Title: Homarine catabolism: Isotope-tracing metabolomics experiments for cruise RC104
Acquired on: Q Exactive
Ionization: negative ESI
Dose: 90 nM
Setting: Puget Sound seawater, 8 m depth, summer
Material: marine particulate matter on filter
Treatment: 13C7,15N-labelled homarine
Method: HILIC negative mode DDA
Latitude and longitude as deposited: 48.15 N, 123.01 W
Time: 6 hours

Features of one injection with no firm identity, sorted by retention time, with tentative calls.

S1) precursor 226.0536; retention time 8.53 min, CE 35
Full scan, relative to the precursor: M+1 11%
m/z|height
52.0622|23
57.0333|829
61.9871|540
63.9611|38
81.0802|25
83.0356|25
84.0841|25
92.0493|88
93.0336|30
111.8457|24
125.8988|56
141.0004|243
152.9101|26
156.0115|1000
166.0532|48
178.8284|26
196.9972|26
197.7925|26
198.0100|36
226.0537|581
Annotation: Best ion formula, uncertain: C10H12NO3S-.

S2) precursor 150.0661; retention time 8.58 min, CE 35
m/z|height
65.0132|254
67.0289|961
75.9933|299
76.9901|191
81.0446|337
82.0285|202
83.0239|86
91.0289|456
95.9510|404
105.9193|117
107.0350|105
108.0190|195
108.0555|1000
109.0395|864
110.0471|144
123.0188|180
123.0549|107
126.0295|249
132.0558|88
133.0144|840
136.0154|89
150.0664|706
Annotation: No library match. No formula scored well. Precursor loses C2H2O to 108.0555. Low-mass fragments fit 107.0350 C3H7O4-. The spectrum may be mixed.

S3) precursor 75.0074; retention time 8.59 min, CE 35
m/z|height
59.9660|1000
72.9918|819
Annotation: Likely inorganic or metal-containing ion. A better scan would help confirm this. The spectrum may be mixed.

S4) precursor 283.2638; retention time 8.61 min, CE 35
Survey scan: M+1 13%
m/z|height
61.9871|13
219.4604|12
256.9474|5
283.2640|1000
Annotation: Composition C18H35O2-; not identified further. A better scan would help confirm this.

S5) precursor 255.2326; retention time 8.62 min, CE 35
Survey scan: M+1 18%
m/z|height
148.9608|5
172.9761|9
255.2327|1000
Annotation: Best ion formula, uncertain: C16H31O2-. A better scan would help confirm this.

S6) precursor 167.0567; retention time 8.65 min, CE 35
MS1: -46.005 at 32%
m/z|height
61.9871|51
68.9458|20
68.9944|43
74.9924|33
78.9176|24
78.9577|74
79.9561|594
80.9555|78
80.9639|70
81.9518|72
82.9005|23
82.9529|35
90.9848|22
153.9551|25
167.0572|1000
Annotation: Likely inorganic or metal-containing ion.

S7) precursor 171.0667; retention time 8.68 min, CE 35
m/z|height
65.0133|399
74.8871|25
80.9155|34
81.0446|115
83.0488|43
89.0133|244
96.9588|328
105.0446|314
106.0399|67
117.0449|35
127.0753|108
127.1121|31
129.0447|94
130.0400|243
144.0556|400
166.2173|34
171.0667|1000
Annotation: Best ion formula, uncertain: C9H7N4-. The call may need more than this one scan.

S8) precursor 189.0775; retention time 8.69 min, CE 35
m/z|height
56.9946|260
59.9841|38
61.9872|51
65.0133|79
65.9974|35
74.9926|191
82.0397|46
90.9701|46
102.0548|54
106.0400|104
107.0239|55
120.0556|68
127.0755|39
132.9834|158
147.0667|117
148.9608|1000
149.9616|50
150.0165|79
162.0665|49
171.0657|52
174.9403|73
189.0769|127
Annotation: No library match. No formula scored well. Low-mass fragments fit 147.0667 C6H11O4-. The spectrum may be mixed.

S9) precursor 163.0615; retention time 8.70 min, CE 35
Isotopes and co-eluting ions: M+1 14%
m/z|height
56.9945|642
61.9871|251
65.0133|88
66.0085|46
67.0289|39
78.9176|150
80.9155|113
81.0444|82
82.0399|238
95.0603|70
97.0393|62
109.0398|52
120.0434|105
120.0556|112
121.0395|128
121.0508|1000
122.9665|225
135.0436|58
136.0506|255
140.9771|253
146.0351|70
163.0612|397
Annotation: Best ion formula, uncertain: C6H11O5-. This ion alone may not settle the call. Some main peaks are unassigned, so the spectrum may be mixed.

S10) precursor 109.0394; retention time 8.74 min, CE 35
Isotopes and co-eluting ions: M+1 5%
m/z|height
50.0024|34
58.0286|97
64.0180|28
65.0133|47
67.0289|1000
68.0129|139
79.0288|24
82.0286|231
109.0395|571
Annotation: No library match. No formula scored well. Precursor loses HCN to 82.0286, C2H2O to 67.0289.

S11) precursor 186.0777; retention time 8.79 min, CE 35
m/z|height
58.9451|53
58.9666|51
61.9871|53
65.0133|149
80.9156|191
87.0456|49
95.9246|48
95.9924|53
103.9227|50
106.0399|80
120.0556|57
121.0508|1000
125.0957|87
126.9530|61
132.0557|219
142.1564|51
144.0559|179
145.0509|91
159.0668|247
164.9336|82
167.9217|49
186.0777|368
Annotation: Best ion formula, uncertain: C9H8N5-. A better scan would help confirm this.

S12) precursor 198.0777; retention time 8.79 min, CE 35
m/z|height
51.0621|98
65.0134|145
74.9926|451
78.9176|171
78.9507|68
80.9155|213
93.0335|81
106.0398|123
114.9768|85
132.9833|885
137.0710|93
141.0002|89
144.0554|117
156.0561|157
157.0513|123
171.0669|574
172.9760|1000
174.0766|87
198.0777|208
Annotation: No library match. No formula scored well. Precursor loses HCN to 171.0669. Low-mass fragments fit 171.0669 C8H11O4-, 157.0513 C7H9O4-.

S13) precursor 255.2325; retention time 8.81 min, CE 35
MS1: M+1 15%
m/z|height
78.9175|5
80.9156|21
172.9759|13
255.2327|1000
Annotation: Best ion formula, uncertain: C16H31O2-.

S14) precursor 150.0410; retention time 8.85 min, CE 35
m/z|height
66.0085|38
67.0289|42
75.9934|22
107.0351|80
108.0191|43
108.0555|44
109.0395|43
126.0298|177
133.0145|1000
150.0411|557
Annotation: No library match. No formula scored well. Precursor loses NH3 to 133.0145. Low-mass fragments fit 107.0351 C3H7O4-.

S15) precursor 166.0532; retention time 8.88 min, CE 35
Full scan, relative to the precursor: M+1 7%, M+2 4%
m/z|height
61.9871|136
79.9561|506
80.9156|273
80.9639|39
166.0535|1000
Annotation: Likely inorganic or metal-containing ion.
